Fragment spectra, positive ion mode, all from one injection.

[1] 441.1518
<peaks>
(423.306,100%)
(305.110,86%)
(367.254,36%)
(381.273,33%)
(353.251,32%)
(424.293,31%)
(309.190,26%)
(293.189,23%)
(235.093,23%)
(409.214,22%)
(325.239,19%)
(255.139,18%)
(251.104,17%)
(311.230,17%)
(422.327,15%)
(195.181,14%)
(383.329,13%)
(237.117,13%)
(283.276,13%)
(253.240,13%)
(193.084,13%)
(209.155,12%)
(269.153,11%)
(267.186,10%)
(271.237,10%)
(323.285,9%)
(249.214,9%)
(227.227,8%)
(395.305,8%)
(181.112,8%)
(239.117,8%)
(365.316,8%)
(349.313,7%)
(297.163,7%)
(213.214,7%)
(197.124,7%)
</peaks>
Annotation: The ion is C22H26NaO8+. This scan alone may not settle the call. Observed at 6.0 min.

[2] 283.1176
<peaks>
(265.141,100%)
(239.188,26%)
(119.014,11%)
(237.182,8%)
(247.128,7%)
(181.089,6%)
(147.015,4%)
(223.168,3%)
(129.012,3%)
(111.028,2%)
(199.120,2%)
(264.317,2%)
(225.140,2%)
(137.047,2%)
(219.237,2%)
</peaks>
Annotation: Ion formula probably C14H19O6+. This scan alone may not settle the call. Some main peaks are unassigned, so the spectrum may be mixed. Observed at 6.0 min.

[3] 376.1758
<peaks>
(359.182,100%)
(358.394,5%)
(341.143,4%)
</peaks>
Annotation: Ion formula probably C20H26NO6+. Some main peaks are unassigned, so the spectrum may be mixed. Observed at 6.1 min.

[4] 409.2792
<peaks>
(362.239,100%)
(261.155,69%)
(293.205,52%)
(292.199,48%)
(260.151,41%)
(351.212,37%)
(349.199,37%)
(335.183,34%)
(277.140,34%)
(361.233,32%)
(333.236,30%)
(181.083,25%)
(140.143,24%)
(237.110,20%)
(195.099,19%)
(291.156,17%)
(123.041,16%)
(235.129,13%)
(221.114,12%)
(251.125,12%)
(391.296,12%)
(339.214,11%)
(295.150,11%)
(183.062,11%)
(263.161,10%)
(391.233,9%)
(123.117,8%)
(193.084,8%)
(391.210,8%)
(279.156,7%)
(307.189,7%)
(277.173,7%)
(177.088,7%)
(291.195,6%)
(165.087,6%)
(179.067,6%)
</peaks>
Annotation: Low-mass fragments fit 140.143 C9H18N+, 123.117 C9H15+. No confident formula. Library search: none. Observed at 6.1 min.

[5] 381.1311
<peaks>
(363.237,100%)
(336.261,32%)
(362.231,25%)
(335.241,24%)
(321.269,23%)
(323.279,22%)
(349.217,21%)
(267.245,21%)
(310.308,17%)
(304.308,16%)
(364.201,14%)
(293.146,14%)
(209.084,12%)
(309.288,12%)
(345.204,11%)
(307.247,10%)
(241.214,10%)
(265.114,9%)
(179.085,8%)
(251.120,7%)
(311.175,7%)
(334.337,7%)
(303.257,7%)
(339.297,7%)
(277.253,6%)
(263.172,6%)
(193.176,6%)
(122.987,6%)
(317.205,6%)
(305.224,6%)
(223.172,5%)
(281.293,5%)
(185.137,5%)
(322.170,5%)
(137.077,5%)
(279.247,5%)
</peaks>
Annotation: Ion formula probably C20H22NaO6+. Observed at 6.1 min.

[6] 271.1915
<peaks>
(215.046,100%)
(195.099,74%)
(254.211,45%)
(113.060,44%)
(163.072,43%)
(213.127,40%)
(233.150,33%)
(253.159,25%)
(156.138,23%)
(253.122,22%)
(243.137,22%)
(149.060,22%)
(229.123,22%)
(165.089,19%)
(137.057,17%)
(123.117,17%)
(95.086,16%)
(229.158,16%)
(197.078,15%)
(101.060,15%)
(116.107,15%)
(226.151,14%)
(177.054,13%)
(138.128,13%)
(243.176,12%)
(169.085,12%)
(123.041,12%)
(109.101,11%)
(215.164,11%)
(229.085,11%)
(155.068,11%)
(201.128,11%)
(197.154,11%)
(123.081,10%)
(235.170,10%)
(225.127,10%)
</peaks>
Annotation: Neutral losses: 2 H2O to 235.170. Low-mass fragments fit 138.128 C9H16N+, 123.117 C9H15+, 109.101 C8H13+, 95.086 C7H11+. No confident formula. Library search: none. Observed at 6.1 min.

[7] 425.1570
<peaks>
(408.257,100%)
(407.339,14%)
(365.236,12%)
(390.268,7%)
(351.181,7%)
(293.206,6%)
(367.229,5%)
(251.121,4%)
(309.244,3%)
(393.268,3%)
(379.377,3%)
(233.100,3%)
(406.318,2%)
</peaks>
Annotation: Ion formula probably C22H26NaO7+. Another ion of the same compound would help confirm this. Some main peaks are unassigned, so the spectrum may be mixed. Observed at 6.2 min.

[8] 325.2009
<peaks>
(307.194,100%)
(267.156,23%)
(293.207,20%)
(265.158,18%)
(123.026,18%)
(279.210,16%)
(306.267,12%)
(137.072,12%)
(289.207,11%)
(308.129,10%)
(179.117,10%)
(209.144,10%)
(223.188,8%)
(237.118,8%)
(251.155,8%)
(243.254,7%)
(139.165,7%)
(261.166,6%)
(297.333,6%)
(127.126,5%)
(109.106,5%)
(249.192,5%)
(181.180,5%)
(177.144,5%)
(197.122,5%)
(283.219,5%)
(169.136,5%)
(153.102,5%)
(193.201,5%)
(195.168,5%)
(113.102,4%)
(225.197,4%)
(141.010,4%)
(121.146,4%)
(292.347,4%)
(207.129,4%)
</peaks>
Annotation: Ion formula probably C18H29O5+. This scan alone may not settle the call. Observed at 6.3 min.

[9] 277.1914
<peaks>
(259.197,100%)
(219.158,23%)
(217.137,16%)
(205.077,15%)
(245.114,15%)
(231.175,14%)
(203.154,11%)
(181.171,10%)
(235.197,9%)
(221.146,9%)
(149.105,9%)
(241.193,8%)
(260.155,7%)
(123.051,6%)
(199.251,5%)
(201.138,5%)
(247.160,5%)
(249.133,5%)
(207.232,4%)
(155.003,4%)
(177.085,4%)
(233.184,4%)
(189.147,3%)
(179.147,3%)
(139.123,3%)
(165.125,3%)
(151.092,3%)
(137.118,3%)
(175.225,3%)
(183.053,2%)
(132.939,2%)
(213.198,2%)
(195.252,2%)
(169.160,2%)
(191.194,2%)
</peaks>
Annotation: Ion formula probably C16H25N2O2+. This scan alone may not settle the call. Some main peaks are unassigned, so the spectrum may be mixed. Observed at 6.3 min.

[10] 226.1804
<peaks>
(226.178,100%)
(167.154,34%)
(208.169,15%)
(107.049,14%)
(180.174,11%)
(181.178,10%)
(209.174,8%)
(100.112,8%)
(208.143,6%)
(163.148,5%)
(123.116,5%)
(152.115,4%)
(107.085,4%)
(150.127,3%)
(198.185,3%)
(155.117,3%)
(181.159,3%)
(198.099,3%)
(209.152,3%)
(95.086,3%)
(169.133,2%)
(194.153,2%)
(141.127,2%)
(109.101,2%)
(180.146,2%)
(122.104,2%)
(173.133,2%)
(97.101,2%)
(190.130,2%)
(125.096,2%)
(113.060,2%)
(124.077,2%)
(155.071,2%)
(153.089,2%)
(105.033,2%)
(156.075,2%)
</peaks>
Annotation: Ion C13H24NO2+, likely [M+H]+ of C13H23NO2; structure open. Observed at 6.4 min.
Assigned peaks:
226.178 C13H24NO2+ precursor
209.152 C13H21O2+
208.169 C13H22NO+
198.185 C12H24NO+
194.153 C12H20NO+
181.159 C12H21O+
180.174 C12H22N+
173.133 C13H17+
163.148 C12H19+
150.127 C10H16N+
141.127 C9H17O+
125.096 C8H13O+
123.116 C9H15+
113.060 C6H9O2+
109.101 C8H13+
107.085 C8H11+
107.049 C7H7O+
105.033 C7H5O+
100.112 C6H14N+
97.101 C7H13+
95.086 C7H11+

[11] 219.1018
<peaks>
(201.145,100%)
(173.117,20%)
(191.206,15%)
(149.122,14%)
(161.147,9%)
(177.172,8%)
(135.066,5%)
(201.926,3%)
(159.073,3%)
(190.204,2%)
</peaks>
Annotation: The ion is C13H15O3+. This scan alone may not settle the call. Some main peaks are unassigned, so the spectrum may be mixed. Observed at 6.4 min.

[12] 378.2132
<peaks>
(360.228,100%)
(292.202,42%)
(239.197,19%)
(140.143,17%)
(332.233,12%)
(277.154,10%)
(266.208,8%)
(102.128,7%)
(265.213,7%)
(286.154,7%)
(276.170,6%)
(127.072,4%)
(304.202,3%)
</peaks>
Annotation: Low-mass fragments fit 140.143 C9H18N+, 102.128 C6H16N+. No confident formula. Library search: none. Observed at 6.5 min.

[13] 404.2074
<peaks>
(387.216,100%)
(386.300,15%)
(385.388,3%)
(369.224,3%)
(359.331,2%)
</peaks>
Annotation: Ion formula probably C22H30NO6+. This scan alone may not settle the call. Some main peaks are unassigned, so the spectrum may be mixed. Observed at 6.6 min.

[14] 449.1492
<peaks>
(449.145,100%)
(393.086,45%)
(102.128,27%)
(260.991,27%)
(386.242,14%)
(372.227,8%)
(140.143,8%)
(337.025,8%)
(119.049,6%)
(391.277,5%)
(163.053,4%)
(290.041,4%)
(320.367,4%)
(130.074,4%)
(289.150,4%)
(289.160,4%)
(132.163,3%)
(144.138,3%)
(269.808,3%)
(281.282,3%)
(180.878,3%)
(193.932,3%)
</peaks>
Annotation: Neutral losses: C4H8 to 393.086. Low-mass fragments fit 140.143 C9H18N+, 102.128 C6H16N+. Tentative formulas, best first: C20H25N4O6S+ (score 0.09, explains 67%). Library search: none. Observed at 6.6 min.

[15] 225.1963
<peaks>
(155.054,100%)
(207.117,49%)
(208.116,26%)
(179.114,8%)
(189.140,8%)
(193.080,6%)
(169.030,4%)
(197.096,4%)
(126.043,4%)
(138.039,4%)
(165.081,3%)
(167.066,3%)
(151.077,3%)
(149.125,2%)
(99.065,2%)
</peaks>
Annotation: Ion formula probably C13H25N2O+. This scan alone may not settle the call. Some main peaks are unassigned, so the spectrum may be mixed. Observed at 6.6 min.

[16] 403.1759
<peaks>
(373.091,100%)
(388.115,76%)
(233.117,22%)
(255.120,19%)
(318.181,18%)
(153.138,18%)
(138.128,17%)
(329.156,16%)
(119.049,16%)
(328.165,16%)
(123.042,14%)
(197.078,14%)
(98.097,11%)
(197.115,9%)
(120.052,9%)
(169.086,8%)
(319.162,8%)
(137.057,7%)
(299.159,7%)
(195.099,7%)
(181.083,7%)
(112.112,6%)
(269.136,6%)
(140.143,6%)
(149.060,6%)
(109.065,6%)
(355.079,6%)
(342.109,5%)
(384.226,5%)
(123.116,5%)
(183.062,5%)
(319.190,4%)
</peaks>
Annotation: Low-mass fragments fit 153.138 C9H17N2+, 140.143 C9H18N+, 138.128 C9H16N+, 112.112 C7H14N+, 98.097 C6H12N+. No confident formula. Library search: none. Observed at 6.7 min.

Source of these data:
Organism or sample type: Homo sapiens
Mass spectrometer: LTQ Orbitrap Velos
Sample metadata: treatment: mock infection (control); material: primary lung fibroblasts; time: 36 h; method: lipidomics LC-MS/MS, HSST3 column, positive mode
Dataset: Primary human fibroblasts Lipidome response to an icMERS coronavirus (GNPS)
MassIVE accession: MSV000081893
